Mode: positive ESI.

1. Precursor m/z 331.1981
- ++++, above 70% of base peak: 72.0811 [C4H10N+]
- +++, 30-70%: 149.0602 [C9H9O2+] / 129.1026 [C6H13N2O+]
- ++, 10-30%: 175.1082 [C7H15N2O3+] / 157.0973 [C7H13N2O2+] / 140.0711 [C7H10NO2+] / 86.0966 [C5H12N+] / 70.0656 [C4H8N+]
- +, below 10%: 197.0925 [C9H13N2O3+] / 187.1086 [C8H15N2O3+] / 173.0919 / 143.0823 / 115.0868 [C5H11N2O+] / 112.0760 [C6H10NO+]
Result: Ion formula probably C14H27N4O5+. Elutes at 40 s.

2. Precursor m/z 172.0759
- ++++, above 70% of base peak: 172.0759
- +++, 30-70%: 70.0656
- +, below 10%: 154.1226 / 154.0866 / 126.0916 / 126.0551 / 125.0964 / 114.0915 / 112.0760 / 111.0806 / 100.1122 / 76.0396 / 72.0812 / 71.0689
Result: Ion formula probably C11H10NO+. Another ion of the same compound would help confirm this. Elutes at 47 s.

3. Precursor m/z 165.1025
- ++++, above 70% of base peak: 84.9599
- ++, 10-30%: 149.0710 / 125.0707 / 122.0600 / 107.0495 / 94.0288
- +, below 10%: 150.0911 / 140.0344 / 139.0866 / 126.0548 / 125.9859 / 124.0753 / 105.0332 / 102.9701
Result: Ion formula probably C9H13N2O+. Some main peaks are unassigned, so the spectrum may be mixed. Elutes at 50 s.

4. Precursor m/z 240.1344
- ++++, above 70% of base peak: 129.1026 [C6H13N2O+] / 115.0869 [C5H11N2O+] / 98.0966 [C6H12N+] / 70.0656 [C4H8N+]
- +++, 30-70%: 225.1602 / 183.1137 [C9H15N2O2+ (C2H3NO lost)] / 116.0709 [C5H10NO2+] / 84.0811 [C5H10N+]
- ++, 10-30%: 154.0867 [C8H12NO2+ (C3H6N2O lost)] / 140.1070 [C8H14NO+] / 140.0714 [C7H10NO2+] / 100.0759 [C5H10NO+] / 86.0967 [C5H12N+] / 72.0812 [C4H10N+]
Result: C11H18N3O3+; most likely C11H17N3O3 as [M+H]+. No structure assigned. This scan alone may not settle the call. Elutes at 48 s.
Possible structures for C11H17N3O3 [M+H]+ (probability): O=C1CCC(C(=O)NCC(=O)N2CCCC2)N1, p=0.19; not listed, p=0.81

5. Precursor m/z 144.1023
- ++++, above 70% of base peak: 84.9599
- +++, 30-70%: 113.0599 [C6H9O2+ (CH5N lost)]
- ++, 10-30%: 144.1022 [C7H14NO2+ precursor] / 126.0917 [C7H12NO+ (H2O lost)] / 102.0916 [C5H12NO+ (C2H2O lost)] / 99.0805 [C6H11O+ (CH3NO lost)] / 88.1123 [C5H14N+ (C2O2 lost)] / 85.0649 [C5H9O+ (C2H5NO lost)] / 81.0576
- +, below 10%: 127.0760 [C7H11O2+ (NH3 lost)] / 99.0442 [C5H7O2+ (C2H7N lost)] / 98.0968 [C6H12N+ (CH2O2 lost)] / 88.0759 [C4H10NO+ (C3H4O lost)] / 70.0655 [C4H8N+ (C3H6O2 lost)]
Result: Composition C7H14NO2+; not identified further. Elutes at 49 s.

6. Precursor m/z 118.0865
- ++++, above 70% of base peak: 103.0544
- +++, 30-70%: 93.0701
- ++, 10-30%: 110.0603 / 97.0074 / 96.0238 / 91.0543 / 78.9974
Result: Ion formula probably C5H12NO2+. This scan alone may not settle the call. Some main peaks are unassigned, so the spectrum may be mixed. Elutes at 36 s.

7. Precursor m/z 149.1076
- ++++, above 70% of base peak: 149.1077 [C9H13N2+ precursor]
- +, below 10%: 134.0968 / 132.0809 [C9H10N+ (NH3 lost)] / 132.0449 / 128.0195 / 123.0917 [C7H11N2+ (C2H2 lost)] / 122.0602 / 110.0089 / 108.0808 [C7H10N+ (C2H3N lost)] / 107.0609 [C6H7N2+ (C3H6 lost)] / 106.0653 [C7H8N+ (C2H5N lost)] / 91.0543 [C7H7+ (C2H6N2 lost)] / 82.0653 [C5H8N+ (C4H5N lost)] / 55.0548 [C4H7+ (C5H6N2 lost)]
Result: Composition C9H13N2+; not identified further. Elutes at 40 s.

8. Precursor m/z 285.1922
- ++++, above 70% of base peak: 129.1026 [C6H13N2O+] / 115.0869 [C5H11N2O+] / 72.0812 [C4H10N+] / 70.0656 [C4H8N+]
- +++, 30-70%: 240.1344 [C11H18N3O3+ (C2H7N lost)]
- ++, 10-30%: 183.1133 [C9H15N2O2+] / 173.0925 [C7H13N2O3+] / 155.0814 [C7H11N2O2+] / 127.0870 [C6H11N2O+] / 126.0556 [C6H8NO2+] / 98.0604 [C5H8NO+] / 86.0966 [C5H12N+] / 84.0810 [C5H10N+] / 75.0556 [C2H7N2O+]
Result: C13H25N4O3+; most likely C13H24N4O3 as [M+H]+. No structure assigned. This scan alone may not settle the call. Elutes at 46 s.

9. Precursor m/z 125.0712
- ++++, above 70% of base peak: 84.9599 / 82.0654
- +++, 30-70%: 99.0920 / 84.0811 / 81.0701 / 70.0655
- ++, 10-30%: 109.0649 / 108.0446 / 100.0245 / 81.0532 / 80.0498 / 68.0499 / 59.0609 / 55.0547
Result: Ion formula probably C6H9N2O+. Elutes at 42 s.

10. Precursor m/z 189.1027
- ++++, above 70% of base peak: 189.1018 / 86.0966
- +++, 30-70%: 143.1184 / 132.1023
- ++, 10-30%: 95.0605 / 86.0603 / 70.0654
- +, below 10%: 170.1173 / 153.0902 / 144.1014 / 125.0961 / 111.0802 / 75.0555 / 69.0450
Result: Ion formula probably C11H13N2O+. This scan alone may not settle the call. Elutes at 36 s.

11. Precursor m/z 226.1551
- ++++, above 70% of base peak: 226.1558 [C11H20N3O2+ precursor] / 70.0655 [C4H8N+]
- +++, 30-70%: 127.0870 [C6H11N2O+ (C5H9NO lost)] / 116.0711 [C5H10NO2+]
- ++, 10-30%: 209.0927 / 208.1094 / 181.1340 [C10H17N2O+ (CH3NO lost)] / 181.0966 [C9H13N2O2+ (C2H7N lost)] / 155.1184 [C8H15N2O+ (C3H5NO lost)] / 113.0711 [C5H9N2O+] / 112.0760 [C6H10NO+] / 86.0967 [C5H12N+] / 84.0444 [C4H6NO+] / 72.0811 [C4H10N+]
Result: Ion formula probably C11H20N3O2+. This scan alone may not settle the call. Elutes at 39 s.

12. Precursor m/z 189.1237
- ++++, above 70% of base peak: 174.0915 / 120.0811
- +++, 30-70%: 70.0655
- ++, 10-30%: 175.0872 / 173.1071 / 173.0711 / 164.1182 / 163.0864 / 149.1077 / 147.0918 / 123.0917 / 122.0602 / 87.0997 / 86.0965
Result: Composition C8H17N2O3+; not identified further. Some main peaks are unassigned, so the spectrum may be mixed. Elutes at 41 s.

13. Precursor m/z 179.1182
- ++++, above 70% of base peak: 163.1232
- +++, 30-70%: 164.1075 / 164.0707 / 136.0762 [C8H10NO+ (C2H5N lost)] / 121.0846 / 111.0920 [C6H11N2+ (C4H4O lost)] / 70.0655 [C4H8N+]
- ++, 10-30%: 163.0862 [C9H11N2O+ (CH4 lost)] / 153.1019 [C8H13N2O+ (C2H2 lost)] / 150.0914 [C9H12NO+ (CH3N lost)] / 150.0555 / 123.0915 [C7H11N2+ (C3H4O lost)] / 120.0813 [C8H10N+ (C2H5NO lost)] / 84.0808 [C5H10N+ (C5H5NO lost)]
Result: Ion formula probably C10H15N2O+. Possibly formed in the source. Elutes at 43 s.

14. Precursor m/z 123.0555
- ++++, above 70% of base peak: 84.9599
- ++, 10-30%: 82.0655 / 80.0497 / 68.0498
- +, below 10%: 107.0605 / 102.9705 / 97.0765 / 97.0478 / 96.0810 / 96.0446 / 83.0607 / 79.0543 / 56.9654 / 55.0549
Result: Ion formula probably C6H7N2O+. Some main peaks are unassigned, so the spectrum may be mixed. Elutes at 46 s.

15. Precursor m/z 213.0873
- ++++, above 70% of base peak: 195.0769 [C9H11N2O3+ (H2O lost)] / 70.0655 [C4H8N+]
- +++, 30-70%: 167.0816 [C8H11N2O2+ (CH2O2 lost)] / 115.0870 [C5H11N2O+ (C4H2O3 lost)] / 98.0603 [C5H8NO+]
- ++, 10-30%: 213.0864 [C9H13N2O4+ precursor] / 195.1130 / 167.1182 / 127.0871 [C6H11N2O+ (C3H2O3 lost)] / 99.0079 [C4H3O3+] / 86.0965 / 84.0808 [C5H10N+] / 72.0812 [C4H10N+]
- +, below 10%: 171.0770 [C7H11N2O3+ (C2H2O lost)]
Result: [M+H]+ of C9H12N2O4; a weak lead is 4-oxo-4-[(2-oxopiperidin-3-yl)amino]but-2-enoic acid, O=C(O)C=CC(=O)NC1CCCNC1=O or something close to it. Class: Carboxylic acids and derivatives. Elutes at 40 s.
Possible structures for C9H12N2O4 [M+H]+ (probability): 4-oxo-4-[(2-oxopiperidin-3-yl)amino]but-2-enoic acid, O=C(O)C=CC(=O)NC1CCCNC1=O, p=0.20; not listed, p=0.80

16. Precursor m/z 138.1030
- ++++, above 70% of base peak: 138.1030 [C7H12N3+ precursor]
- +, below 10%: 122.0969 / 122.0600 / 120.9199 / 111.0918 [C6H11N2+ (HCN lost)] / 110.0715 [C5H8N3+ (C2H4 lost)] / 106.0575 / 97.0632 / 96.0810 [C6H10N+ (CH2N2 lost)] / 96.0448 / 95.0608 [C5H7N2+ (C2H5N lost)] / 94.0652 [C6H8N+ (CH4N2 lost)] / 72.0812 [C4H10N+ (C3H2N2 lost)]
Result: C7H12N3+; most likely C7H11N3 as [M+H]+. No structure assigned. Elutes at 39 s.

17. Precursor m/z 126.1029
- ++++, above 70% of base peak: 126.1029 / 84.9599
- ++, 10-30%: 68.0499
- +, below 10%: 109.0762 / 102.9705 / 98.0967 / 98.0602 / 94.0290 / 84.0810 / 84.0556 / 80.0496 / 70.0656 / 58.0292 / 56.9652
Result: Ion formula probably C6H12N3+. Elutes at 47 s.

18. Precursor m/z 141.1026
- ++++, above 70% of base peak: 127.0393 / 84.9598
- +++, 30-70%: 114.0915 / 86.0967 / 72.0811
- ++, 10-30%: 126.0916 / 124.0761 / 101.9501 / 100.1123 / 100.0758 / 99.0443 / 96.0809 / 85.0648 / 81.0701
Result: Ion formula probably C7H13N2O+. Possibly formed in the source. Elutes at 39 s.

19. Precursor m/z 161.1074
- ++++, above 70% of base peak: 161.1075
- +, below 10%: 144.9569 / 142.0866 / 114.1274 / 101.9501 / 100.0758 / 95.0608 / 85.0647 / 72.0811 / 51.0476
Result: Composition C10H13N2+; not identified further. This scan alone may not settle the call. Elutes at 41 s.

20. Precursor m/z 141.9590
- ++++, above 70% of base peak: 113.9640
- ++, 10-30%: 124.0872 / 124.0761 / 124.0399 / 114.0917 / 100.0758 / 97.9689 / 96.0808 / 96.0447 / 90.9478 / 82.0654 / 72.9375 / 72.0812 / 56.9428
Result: Reads as iron adduct ion (FeC3H4NO2+). Elutes at 48 s.

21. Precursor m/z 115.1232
- ++++, above 70% of base peak: 115.1233 [C6H15N2+ precursor]
- +++, 30-70%: 98.0602 / 72.0812 [C4H10N+ (C2H5N lost)]
- ++, 10-30%: 98.0967 [C6H12N+ (NH3 lost)] / 70.0656 [C4H8N+ (C2H7N lost)] / 55.0548 [C4H7+ (C2H8N2 lost)]
- +, below 10%: 97.0650 / 84.0446 / 71.0859 [C5H11+ (CH4N2 lost)] / 71.0495 / 69.0701 [C5H9+ (CH6N2 lost)] / 59.0610 [C2H7N2+ (C4H8 lost)] / 57.0705 [C4H9+ (C2H6N2 lost)] / 57.0340
Result: Composition C6H15N2+; not identified further. Elutes at 36 s.

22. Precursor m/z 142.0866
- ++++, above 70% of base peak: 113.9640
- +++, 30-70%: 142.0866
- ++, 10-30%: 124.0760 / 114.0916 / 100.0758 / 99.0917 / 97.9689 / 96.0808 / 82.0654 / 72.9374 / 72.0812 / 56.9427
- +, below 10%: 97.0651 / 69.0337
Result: C7H12NO2+; most likely C7H11NO2 as [M+H]+. No structure assigned. Elutes at 41 s.

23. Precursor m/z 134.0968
- ++++, above 70% of base peak: 105.0701 [C8H9+ (CH3N lost)]
- ++, 10-30%: 109.0763
- +, below 10%: 110.6881 / 94.0654 [C6H8N+ (C3H4 lost)] / 55.8345 / 54.5695 / 51.1985
Result: Composition C9H12N+; not identified further. Possibly formed in the source. Elutes at 51 s.

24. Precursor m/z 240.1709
- ++++, above 70% of base peak: 70.0655 [C4H8N+]
- +++, 30-70%: 225.1593 / 197.0929 / 129.1025 [C6H13N2O+] / 115.0868 [C5H11N2O+] / 86.0602 [C4H8NO+]
- ++, 10-30%: 183.1493 [C10H19N2O+ (C2H3NO lost)] / 143.0816 [C6H11N2O2+ (C6H11N lost)] / 140.0712 [C7H10NO2+] / 127.0866 [C6H11N2O+] / 112.0759 [C6H10NO+] / 100.0757 [C5H10NO+] / 86.0966 [C5H12N+] / 72.0810 [C4H10N+]
Result: Ion formula probably C12H22N3O2+. Elutes at 38 s.

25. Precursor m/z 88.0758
- ++++, above 70% of base peak: 70.0655 [C4H8N+ (H2O lost)]
- +++, 30-70%: 88.0759 [C4H10NO+ precursor]
- ++, 10-30%: 71.0496 [C4H7O+ (NH3 lost)]
- +, below 10%: 53.0391 [C4H5+ (H2O + NH3 lost)]
Result: C4H10NO+; most likely C4H9NO as [M+H]+. No structure assigned. This scan alone may not settle the call. Elutes at 34 s.
Possible structures for C4H9NO [M+H]+ (probability): 3-aminobut-3-en-2-ol, C=C(N)C(C)O, p=0.16; 2-methylazetidin-2-ol, CC1(O)CCN1, p=0.14; 2-(1-Aziridinyl)ethanol, OCCN1CC1, p=0.08; not listed, p=0.62

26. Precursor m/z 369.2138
- ++++, above 70% of base peak: 169.1339 [C9H17N2O+] / 70.0655 [C4H8N+]
- +++, 30-70%: 173.0925 [C7H13N2O3+]
- ++, 10-30%: 254.1504 [C12H20N3O3+] / 197.1287 [C10H17N2O2+] / 129.1026 [C6H13N2O+] / 116.0709 [C5H10NO2+] / 115.0868 [C5H11N2O+]
- +, below 10%: 282.1441 / 172.1086 [C7H14N3O2+] / 170.1372 / 155.0818 [C7H11N2O2+] / 127.0869 [C6H11N2O+] / 72.0811 [C4H10N+]
Result: [M+H]+ of C17H28N4O5; probably Pro-Val-Gly-Pro, CC(C)C(NC(=O)C1CCCN1)C(=O)NCC(=O)N1CCCC1C(=O)O or a near isomer. Class: Polypeptides. Elutes at 49 s.
Possible structures for C17H28N4O5 [M+H]+ (probability): Pro-Val-Gly-Pro, CC(C)C(NC(=O)C1CCCN1)C(=O)NCC(=O)N1CCCC1C(=O)O, p=0.73; not listed, p=0.27

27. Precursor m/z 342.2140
- ++++, above 70% of base peak: 155.0818 [C7H11N2O2+] / 127.0870 [C6H11N2O+] / 70.0655 [C4H8N+]
- +++, 30-70%: 86.0966 [C5H12N+]
- ++, 10-30%: 215.1388 [C10H19N2O3+] / 209.0922 [C10H13N2O3+] / 187.1084 [C8H15N2O3+] / 173.0926 [C7H13N2O3+] / 172.1080 [C7H14N3O2+] / 163.0754 [C10H11O2+] / 143.1182 [C7H15N2O+] / 129.1026 [C6H13N2O+] / 116.0710 [C5H10NO2+] / 115.0868 [C5H11N2O+]
Result: C15H28N5O4+; most likely C15H27N5O4 as [M+H]+. No structure assigned. Elutes at 39 s.

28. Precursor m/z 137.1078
- ++++, above 70% of base peak: 96.0809 [C6H10N+ (C2H3N lost)]
- +++, 30-70%: 122.0965 / 111.0916 [C6H11N2+ (C2H2 lost)] / 97.0763 [C5H9N2+ (C3H4 lost)] / 94.0653 [C6H8N+ (C2H5N lost)] / 70.0654 [C4H8N+ (C4H5N lost)]
- ++, 10-30%: 122.0603 / 121.0765 [C7H9N2+ (CH4 lost)] / 112.0762 / 83.0605 [C4H7N2+ (C4H6 lost)] / 80.0494 [C5H6N+ (C3H7N lost)] / 72.0811 [C4H10N+ (C4H3N lost)] / 68.0498 [C4H6N+ (C4H7N lost)] / 67.0546 [C5H7+ (C3H6N2 lost)]
Result: Ion formula probably C8H13N2+. Elutes at 44 s.

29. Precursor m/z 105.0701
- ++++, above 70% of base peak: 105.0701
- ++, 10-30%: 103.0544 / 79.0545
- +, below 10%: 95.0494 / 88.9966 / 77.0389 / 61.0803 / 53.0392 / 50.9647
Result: Composition C8H9+; not identified further. Elutes at 43 s.

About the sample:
Sample origin: Homo sapiens
MS platform: Q Exactive
Study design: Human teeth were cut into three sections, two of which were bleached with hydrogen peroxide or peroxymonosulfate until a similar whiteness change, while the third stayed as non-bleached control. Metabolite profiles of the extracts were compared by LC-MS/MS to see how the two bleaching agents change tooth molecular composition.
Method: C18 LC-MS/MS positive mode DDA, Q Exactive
Material: tooth crown (enamel and dentin)
Treatment: peroxymonosulfate bleaching
Dataset: phase 3 300 human teeth samples
MassIVE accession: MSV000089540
